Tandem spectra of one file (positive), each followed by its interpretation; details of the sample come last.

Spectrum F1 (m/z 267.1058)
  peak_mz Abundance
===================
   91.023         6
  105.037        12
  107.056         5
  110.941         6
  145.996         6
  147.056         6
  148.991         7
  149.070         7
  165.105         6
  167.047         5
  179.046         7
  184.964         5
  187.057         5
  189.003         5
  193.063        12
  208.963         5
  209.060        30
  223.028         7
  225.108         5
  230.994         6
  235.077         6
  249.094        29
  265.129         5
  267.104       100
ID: Losses from the precursor: H2O to 249.094, CH4O to 235.077. Formula: undetermined. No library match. tR 48 s.

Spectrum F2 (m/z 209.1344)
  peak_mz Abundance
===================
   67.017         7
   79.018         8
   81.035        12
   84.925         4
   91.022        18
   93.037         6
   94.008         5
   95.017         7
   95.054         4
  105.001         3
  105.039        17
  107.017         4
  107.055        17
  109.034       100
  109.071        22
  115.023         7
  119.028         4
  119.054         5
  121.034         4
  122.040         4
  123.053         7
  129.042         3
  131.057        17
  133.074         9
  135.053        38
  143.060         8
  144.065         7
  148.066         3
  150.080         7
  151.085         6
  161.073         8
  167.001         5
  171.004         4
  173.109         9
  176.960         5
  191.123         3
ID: Formula: undetermined. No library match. tR 73 s.

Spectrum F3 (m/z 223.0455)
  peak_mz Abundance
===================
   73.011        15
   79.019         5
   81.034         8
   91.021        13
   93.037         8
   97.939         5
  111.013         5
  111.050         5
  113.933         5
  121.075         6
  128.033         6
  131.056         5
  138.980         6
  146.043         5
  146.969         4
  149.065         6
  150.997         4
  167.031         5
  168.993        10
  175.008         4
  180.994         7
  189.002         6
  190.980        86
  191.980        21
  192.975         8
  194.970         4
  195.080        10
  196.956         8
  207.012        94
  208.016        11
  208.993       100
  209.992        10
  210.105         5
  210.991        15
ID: Likely inorganic or metal-containing ion. A better scan would help confirm this. tR 186 s.

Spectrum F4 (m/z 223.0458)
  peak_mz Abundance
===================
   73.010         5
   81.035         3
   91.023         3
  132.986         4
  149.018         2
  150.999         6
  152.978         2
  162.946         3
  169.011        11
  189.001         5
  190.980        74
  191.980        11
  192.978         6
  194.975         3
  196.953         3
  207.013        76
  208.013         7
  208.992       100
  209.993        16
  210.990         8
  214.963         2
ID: Likely inorganic or metal-containing ion. A better scan would help confirm this. tR 182 s.

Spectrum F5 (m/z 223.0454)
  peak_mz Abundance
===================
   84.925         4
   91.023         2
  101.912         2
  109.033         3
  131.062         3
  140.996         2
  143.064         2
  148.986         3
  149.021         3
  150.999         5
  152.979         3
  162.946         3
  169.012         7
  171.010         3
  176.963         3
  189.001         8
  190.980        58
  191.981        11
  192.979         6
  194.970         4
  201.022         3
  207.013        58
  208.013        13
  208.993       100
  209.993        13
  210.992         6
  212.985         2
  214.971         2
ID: Likely inorganic or metal-containing ion. A better scan would help confirm this. tR 183 s.

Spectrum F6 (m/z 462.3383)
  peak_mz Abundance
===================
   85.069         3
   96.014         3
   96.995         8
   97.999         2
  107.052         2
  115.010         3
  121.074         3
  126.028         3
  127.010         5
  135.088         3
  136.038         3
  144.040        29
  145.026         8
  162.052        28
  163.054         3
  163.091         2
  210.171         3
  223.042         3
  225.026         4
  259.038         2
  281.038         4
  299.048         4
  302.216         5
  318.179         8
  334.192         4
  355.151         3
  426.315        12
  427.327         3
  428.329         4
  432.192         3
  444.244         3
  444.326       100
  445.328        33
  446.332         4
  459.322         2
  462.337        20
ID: Losses from the precursor: H2O to 444.326, 2 H2O to 426.315. Formula: undetermined. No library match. tR 207 s.

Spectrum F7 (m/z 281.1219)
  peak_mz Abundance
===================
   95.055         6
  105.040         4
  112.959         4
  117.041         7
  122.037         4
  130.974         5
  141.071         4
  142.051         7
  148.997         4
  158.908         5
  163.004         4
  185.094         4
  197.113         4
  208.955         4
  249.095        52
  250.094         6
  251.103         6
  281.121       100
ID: Losses from the precursor: CH4O to 249.095. Formula: undetermined. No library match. tR 136 s.

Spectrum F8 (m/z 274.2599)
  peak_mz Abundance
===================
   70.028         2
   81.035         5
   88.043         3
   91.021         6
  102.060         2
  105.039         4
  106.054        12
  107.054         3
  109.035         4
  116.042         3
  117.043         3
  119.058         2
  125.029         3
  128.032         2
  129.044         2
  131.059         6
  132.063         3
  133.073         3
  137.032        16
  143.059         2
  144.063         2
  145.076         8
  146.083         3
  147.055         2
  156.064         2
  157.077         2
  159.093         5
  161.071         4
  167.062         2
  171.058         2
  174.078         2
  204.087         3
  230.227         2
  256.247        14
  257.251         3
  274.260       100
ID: Losses from the precursor: H2O to 256.247. Low-mass fragments fit 70.028 C3H4NO+. Formula: undetermined. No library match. tR 213 s.

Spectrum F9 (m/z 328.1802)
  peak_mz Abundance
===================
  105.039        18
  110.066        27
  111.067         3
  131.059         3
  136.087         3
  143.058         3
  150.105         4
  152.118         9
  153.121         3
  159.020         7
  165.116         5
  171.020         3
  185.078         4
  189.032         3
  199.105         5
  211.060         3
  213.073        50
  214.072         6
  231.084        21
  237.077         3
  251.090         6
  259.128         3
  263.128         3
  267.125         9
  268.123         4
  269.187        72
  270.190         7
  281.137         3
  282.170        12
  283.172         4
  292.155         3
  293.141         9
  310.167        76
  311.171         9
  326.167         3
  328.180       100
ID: Losses from the precursor: H2O to 310.167, H2O + NH3 to 293.141. Formula: undetermined. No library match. tR 49 s.

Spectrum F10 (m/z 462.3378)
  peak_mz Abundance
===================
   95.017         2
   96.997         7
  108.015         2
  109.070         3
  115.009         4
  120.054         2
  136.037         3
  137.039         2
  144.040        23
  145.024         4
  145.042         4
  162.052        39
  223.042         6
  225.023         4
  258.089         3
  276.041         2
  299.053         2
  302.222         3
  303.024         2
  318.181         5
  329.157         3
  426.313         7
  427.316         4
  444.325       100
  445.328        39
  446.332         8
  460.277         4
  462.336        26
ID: Losses from the precursor: H2O to 444.325. Candidate ion formulas, none certain: C26H44N3O4+ (66% of fragment height). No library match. tR 205 s.

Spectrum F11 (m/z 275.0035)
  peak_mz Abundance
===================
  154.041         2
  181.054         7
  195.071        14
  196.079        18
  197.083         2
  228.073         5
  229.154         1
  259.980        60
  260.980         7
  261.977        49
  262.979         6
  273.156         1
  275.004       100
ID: Likely inorganic or metal-containing ion. tR 42 s.

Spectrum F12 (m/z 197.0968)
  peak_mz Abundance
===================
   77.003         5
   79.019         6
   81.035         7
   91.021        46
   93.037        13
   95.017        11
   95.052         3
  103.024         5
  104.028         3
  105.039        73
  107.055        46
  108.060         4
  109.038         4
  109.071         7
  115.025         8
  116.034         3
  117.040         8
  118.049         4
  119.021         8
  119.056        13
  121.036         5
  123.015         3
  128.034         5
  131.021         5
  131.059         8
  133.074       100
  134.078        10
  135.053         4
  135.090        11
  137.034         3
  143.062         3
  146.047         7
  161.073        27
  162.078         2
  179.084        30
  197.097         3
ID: Losses from the precursor: H2O to 179.084. Low-mass fragments fit 79.019 C5H3O+. Formula: undetermined. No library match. tR 33 s.

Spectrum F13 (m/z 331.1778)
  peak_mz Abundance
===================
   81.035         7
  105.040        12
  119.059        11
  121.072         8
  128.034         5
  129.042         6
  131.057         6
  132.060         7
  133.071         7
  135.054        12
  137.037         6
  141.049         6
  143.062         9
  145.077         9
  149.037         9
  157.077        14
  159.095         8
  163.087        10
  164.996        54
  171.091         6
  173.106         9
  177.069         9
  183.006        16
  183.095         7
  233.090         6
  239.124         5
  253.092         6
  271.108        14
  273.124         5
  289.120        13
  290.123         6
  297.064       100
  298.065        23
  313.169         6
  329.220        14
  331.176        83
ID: Low-mass fragments fit 128.034 C5H6NO3+, 81.035 C5H5O+. Formula: undetermined. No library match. tR 221 s.

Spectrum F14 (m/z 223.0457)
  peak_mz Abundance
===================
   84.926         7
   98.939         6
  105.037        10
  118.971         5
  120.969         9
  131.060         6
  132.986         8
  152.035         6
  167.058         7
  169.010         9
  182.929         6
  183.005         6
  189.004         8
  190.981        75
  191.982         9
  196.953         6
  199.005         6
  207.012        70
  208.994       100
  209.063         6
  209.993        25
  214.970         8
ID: Likely inorganic or metal-containing ion. A better scan would help confirm this. tR 187 s.

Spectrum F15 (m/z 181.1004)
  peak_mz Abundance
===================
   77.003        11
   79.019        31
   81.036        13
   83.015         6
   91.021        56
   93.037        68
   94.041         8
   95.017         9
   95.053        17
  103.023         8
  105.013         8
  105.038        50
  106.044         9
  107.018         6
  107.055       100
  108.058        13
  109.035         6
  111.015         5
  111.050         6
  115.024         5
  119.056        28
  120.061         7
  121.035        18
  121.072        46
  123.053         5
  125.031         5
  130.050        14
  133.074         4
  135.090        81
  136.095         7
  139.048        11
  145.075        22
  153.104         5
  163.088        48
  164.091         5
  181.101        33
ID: Losses from the precursor: H2O to 163.088. Formula: undetermined. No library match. tR 146 s.

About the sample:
Organism: Rivulariaceae (cyanobacteria)
Acquired on: maXis
Method: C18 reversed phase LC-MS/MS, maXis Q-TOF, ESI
Extract: crude extract
Data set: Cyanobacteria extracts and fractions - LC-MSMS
